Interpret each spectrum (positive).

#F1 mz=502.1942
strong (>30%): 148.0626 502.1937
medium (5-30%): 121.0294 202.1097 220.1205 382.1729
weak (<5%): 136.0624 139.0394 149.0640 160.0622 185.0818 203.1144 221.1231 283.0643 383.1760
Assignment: Ion formula probably C23H28N5O8+. RT 168 s.
Peaks:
- 121.0294: C7H5O2+
- 136.0624: C5H6N5+
- 148.0626: C6H6N5+
- 382.1729: C16H24N5O6+ (loss of C7H4O2)
- 502.1937: C23H28N5O8+ (precursor)

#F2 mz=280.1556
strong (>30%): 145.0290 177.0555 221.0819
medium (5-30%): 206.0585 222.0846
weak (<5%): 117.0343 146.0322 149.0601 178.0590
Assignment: Likely Feruloylcholine, COc1cc(C=CC(=O)OCC[N+](C)(C)C)ccc1O (C15H22NO4, [M]+). Likely class: Cinnamic acids and derivatives. RT 173 s.
Ranked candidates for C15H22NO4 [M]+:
- Feruloylcholine, COc1cc(C=CC(=O)OCC[N+](C)(C)C)ccc1O 77%
- COc1ccc(C=CC(=O)OCC[N+](C)(C)C)cc1O 5%
- other 18%
Peaks:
- 145.0290: C9H5O2+ (loss of C6H17NO2)
- 149.0601: C9H9O2+ from *C=Cc1ccc(O)c(OC)c1
- 177.0555: C10H9O3+ feruloyl acylium
- 221.0819: C12H13O4+ from *CCOC(=O)C=Cc1ccc(O)c(OC)c1

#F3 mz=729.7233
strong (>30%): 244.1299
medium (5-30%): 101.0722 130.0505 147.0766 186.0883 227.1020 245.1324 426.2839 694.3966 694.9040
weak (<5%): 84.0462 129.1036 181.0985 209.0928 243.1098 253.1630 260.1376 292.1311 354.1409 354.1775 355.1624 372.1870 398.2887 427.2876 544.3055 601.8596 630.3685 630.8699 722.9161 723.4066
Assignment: Fragments with one fitting formula: 147.0766 C5H11N2O3+, 130.0505 C5H8NO3+, 101.0722 C4H9N2O+. No confident formula. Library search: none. RT 194 s.

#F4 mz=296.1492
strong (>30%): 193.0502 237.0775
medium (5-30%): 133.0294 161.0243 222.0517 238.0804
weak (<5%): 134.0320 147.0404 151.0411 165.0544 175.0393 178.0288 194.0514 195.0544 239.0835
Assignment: Tentatively COc1cc(C=CC(=O)OCC[N+](C)(C)C)cc(O)c1O (C15H22NO5, [M]+). Likely class: Cinnamic acids and derivatives. RT 94 s.
Ranked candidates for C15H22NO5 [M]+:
- COc1cc(C=CC(=O)OCC[N+](C)(C)C)cc(O)c1O 68%
- other 32%
Peaks:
- 133.0294: C8H5O2+ (loss of C7H17NO3)
- 161.0243: C9H5O3+ (loss of C6H17NO2)
- 193.0502: C10H9O4+ (loss of C5H13NO)
- 237.0775: C12H13O5+ (loss of C3H9N)

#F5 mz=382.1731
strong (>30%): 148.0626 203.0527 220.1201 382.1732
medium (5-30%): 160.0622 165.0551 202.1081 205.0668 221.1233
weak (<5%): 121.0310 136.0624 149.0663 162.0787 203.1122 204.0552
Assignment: Likely Zeatin-o-glucoside, CC(=CCNc1ncnc2nc[nH]c12)COC1OC(CO)C(O)C(O)C1O or a close isomer (C16H23N5O6, [M+H]+). RT 17 s.
Ranked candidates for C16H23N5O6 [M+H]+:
- Zeatin-o-glucoside, CC(=CCNc1ncnc2nc[nH]c12)COC1OC(CO)C(O)C(O)C1O 78%
- other 22%
Peaks:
- 136.0624: C5H6N5+
- 148.0626: C6H6N5+
- 165.0551: C9H9O3+
- 202.1081: C9H16NO4+ (loss of C7H8N4O2)
- 220.1201: C10H14N5O+ (loss of C6H10O5)
- 382.1732: C16H24N5O6+ (precursor)

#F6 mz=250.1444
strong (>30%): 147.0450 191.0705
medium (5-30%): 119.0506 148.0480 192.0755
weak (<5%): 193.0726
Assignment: Tentatively 4-Coumaroylcholine, C[N+](C)(C)CCOC(=O)C=Cc1ccc(O)cc1 (C14H20NO3, [M]+). Likely class: Cinnamic acids and derivatives. RT 122 s.
Ranked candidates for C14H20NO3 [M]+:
- 4-Coumaroylcholine, C[N+](C)(C)CCOC(=O)C=Cc1ccc(O)cc1 61%
- other 39%
Peaks:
- 119.0506: C8H7O+ (loss of C6H13NO2)
- 147.0450: C9H7O2+ (loss of C5H13NO)
- 191.0705: C11H11O3+ (loss of C3H9N)

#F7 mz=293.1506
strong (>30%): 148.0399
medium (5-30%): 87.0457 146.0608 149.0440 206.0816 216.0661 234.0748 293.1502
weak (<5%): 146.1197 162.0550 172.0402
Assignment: Ion C15H21N2O4+, likely [M]+ of C15H21N2O4; structure open. RT 29 s.
Ranked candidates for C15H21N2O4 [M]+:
- C[N+](C)(C)CCOC(=O)CC1(O)C(=O)Nc2ccccc21 (in silico) 22%
- other 78%
Peaks:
- 146.0608: C9H8NO+ (loss of C6H13NO3)
- 148.0399: C8H6NO2+ (loss of C7H15NO2)
- 206.0816: C11H12NO3+ (loss of C4H9NO)
- 216.0661: C12H10NO3+ (loss of C3H11NO)
- 293.1502: C15H21N2O4+ (precursor)

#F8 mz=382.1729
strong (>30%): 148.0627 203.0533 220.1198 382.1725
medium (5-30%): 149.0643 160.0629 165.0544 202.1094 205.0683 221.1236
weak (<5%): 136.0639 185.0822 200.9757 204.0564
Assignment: Likely Zeatin-o-glucoside, CC(=CCNc1ncnc2nc[nH]c12)COC1OC(CO)C(O)C(O)C1O or a close isomer (C16H23N5O6, [M+H]+). RT 16 s.
Ranked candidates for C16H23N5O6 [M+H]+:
- Zeatin-o-glucoside, CC(=CCNc1ncnc2nc[nH]c12)COC1OC(CO)C(O)C(O)C1O 78%
- other 22%
Peaks:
- 148.0627: C6H6N5+
- 160.0629: C7H6N5+
- 202.1094: C10H12N5+ (loss of C6H12O6)
- 382.1725: C16H24N5O6+ (precursor)

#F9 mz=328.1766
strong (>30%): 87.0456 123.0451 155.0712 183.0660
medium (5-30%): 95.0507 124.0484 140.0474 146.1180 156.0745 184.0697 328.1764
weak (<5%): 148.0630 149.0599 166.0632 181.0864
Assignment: Ion formula probably C16H26NO6+. RT 33 s.
Peaks:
- 123.0451: C7H7O2+
- 140.0474: C7H8O3+•
- 146.1180: C7H16NO2+ (loss of C9H10O4)
- 155.0712: C8H11O3+ (loss of C8H15NO3)
- 183.0660: C9H11O4+ (loss of C7H15NO2)
- 328.1764: C16H26NO6+ (precursor)

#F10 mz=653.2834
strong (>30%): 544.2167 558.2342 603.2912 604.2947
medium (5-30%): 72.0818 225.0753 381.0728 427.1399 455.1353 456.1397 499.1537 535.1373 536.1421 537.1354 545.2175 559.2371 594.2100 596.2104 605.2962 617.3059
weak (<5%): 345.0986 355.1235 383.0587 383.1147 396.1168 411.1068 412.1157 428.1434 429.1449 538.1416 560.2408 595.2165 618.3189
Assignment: Neutral losses: C3H9N to 594.2100. Fragments with one fitting formula: 72.0818 C4H10N+. No confident formula. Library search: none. RT 134 s.

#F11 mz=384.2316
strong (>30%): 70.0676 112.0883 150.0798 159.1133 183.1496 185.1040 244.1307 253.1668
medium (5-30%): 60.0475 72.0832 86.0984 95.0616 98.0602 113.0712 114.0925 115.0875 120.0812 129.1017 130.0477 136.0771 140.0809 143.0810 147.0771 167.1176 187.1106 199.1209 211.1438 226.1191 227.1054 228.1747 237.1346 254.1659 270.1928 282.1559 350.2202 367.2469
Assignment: Fragments with one fitting formula: 147.0771 C5H11N2O3+, 136.0771 C8H10NO+, 120.0812 C8H10N+, 115.0875 C5H11N2O+, 114.0925 C6H12NO+, 113.0712 C5H9N2O+, 95.0616 C5H7N2+. Commonly read as 136.0771 (tyrosine immonium), though other structures fit. No confident formula. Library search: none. RT 197 s.

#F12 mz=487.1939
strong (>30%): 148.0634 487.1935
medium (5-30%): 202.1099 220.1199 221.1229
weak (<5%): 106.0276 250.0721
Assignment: Ion C21H31N2O11+, likely [M+NH4]+ of C21H27NO11; structure open. This scan alone may not settle the call. RT 84 s.
Peaks:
- 148.0634: C8H8N2O+•
- 220.1199: C9H18NO5+
- 250.0721: C12H12NO5+
- 487.1935: C21H31N2O11+ (precursor)

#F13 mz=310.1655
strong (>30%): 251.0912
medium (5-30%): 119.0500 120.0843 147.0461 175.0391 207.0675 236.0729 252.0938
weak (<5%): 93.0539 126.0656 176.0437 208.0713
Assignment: Ion formula probably C16H24NO5+. This spectrum alone may not be enough to confirm it. RT 85 s.

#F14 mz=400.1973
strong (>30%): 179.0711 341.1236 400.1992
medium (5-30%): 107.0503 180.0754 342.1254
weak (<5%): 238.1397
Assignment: Ion C19H30NO8+, likely [M]+ of C19H30NO8; structure open. RT 27 s.
Ranked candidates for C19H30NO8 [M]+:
- C[N+](C)(C)CCOC(=O)Cc1ccc(OC2OC(CO)C(O)C(O)C2O)cc1 (in silico) 21%
- other 79%
Peaks:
- 107.0503: C7H7O+
- 179.0711: C10H11O3+
- 341.1236: C16H21O8+ (loss of C3H9N)
- 400.1992: C19H30NO8+ (precursor)

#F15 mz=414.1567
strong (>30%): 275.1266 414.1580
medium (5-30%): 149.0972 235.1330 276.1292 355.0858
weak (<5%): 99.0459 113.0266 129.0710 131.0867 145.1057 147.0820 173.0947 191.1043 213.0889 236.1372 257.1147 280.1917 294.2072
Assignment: Fragments with one fitting formula: 149.0972 C10H13O+. Formula candidates: C17H29NNaO7S+ (90% of fragment height). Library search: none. RT 154 s.

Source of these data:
Source given for the study: food metagenome
Instrument: maXis
Extract: ethanol-water
Method: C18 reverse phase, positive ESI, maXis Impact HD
Material: food
Title: GFOP - Food - Plate1-26;28
